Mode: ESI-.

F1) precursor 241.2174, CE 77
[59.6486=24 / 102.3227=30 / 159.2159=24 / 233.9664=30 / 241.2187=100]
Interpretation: Ion formula C15H29O2-; adduct and structure open. This scan alone may not settle the call. The spectrum may be mixed. Elutes at 18.5 min.

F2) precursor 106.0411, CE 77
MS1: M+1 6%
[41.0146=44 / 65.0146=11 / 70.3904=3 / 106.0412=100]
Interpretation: Likely formula C5H5N3 ([M-H]-, ion C5H4N3-). Confidence 0.90. Elutes at 19.5 min.
Assigned peaks: 65.0146 C3HN2- (loss of C2H3N) | 106.0412 precursor
Ranked candidates for C5H5N3 [M-H]-: 10% 5-ethynyl-1H-imidazol-2-amine, C#Cc1cnc(N)[nH]1 | 4% CC(CC#N)=NC#N (in silico) | 86% none of these

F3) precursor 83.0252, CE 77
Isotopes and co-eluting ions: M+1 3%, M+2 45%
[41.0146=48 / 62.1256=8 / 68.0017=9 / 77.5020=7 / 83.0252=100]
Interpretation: Likely formula C3H4N2O ([M-H]-, ion C3H3N2O-). Confidence 0.99. Elutes at 18.8 min.
Assigned peaks: 68.0017 C2N2O-• | 83.0252 precursor
Ranked candidates for C3H4N2O [M-H]-: 39% N-cyanoacetamide, CC(=O)NC#N | 61% none of these

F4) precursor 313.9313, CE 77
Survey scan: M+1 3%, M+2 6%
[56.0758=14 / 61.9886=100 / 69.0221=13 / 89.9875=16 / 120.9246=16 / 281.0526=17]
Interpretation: Candidate ion formulas, none certain: C5H5N3O7PS2- (60% of fragment height). Elutes at 14.9 min.

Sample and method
MS platform: Thermo Orbitrap Exploris 240
Preparation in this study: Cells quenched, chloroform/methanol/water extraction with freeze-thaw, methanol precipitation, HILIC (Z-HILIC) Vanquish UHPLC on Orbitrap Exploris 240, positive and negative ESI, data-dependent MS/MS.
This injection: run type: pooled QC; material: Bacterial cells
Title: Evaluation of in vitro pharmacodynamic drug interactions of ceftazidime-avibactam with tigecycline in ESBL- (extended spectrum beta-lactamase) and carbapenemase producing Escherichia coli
